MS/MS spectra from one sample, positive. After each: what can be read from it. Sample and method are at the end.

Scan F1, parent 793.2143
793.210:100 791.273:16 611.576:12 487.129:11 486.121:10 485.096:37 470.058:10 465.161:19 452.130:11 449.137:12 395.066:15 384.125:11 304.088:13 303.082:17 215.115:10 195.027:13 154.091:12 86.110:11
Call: C34H42NaO20+; most likely C34H42O20 as [M+Na]+. No structure assigned. Another ion of the same compound would help confirm this. Estimated probability 0.80. Retention 2.3 min.

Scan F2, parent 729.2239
643.237:6 567.200:7 567.155:7[C22H31O17+] 440.107:6 407.119:5 406.123:19 405.115:100[C20H21O9+] 390.098:12 375.072:19[C18H15O9+] 371.105:7[C27H15O2+] 369.129:6[C28H17O+] 357.037:7 347.077:19[C17H15O8+] 339.106:7[C16H19O8+] 219.101:7[C13H15O3+] 207.067:17[C11H11O4+] 177.054:6[C10H9O3+] 119.049:5[C8H7O+]
Call: Ion formula probably C32H41O19+. Estimated probability 0.60. Retention 3.1 min.

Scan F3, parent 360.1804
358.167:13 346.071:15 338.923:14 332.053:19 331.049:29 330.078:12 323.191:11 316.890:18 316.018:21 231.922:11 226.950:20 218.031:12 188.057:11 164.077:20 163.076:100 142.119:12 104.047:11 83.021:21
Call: Ion formula probably C20H26NO5+. Some main peaks are unassigned, so the spectrum may be mixed. Retention 4.5 min.

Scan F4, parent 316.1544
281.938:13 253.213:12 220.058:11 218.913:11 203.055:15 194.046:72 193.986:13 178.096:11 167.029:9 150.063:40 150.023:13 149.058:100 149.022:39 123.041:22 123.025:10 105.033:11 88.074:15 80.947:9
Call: Ion formula probably C18H22NO4+. Some main peaks are unassigned, so the spectrum may be mixed. Retention 5.0 min.

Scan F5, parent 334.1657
317.151:7 315.122:12 305.293:14 302.062:7 288.131:8 286.942:7 271.133:8[C17H19O3+ loss of CH5NO2] 258.048:10 234.078:23[C12H12NO4+] 234.054:7 196.899:7 194.046:27[C9H8NO4+] 151.067:9 150.063:10 149.060:100[C9H9O2+] 149.023:11[C8H5O3+] 131.007:9 123.124:11
Call: C18H24NO5+; most likely C18H23NO5 as [M+H]+. No structure assigned. Estimated probability 0.81. Retention 5.2 min.

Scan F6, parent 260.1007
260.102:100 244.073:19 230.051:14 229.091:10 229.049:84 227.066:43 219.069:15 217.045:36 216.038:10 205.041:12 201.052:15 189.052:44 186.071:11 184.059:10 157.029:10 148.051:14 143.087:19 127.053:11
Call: Ion formula probably C15H15O4+. The selected precursor is its M+1 isotope peak. Retention 5.7 min.

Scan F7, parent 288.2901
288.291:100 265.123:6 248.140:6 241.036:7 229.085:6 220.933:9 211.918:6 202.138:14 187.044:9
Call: Ion formula probably C17H38NO2+. Retention 5.8 min.

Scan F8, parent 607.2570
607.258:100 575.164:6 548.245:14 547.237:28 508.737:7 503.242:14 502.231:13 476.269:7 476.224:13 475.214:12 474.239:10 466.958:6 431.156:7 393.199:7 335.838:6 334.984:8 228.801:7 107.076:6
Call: Mass differences fit C2H4O2 to 547.237, C5H8O4 to 475.214. Retention 9.5 min.

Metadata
Sample origin: Citrus sinensis
Mass spectrometer: maXis 4G
Preparation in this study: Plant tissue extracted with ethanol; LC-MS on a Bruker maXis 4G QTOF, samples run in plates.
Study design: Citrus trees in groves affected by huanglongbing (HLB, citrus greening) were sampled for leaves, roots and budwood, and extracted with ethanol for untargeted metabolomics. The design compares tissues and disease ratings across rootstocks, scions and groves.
Genotype: rootstock: Swingle
Health: Survivor
Material: Leaf
Hlb disease rating: 1
Strain: Hamlin
Data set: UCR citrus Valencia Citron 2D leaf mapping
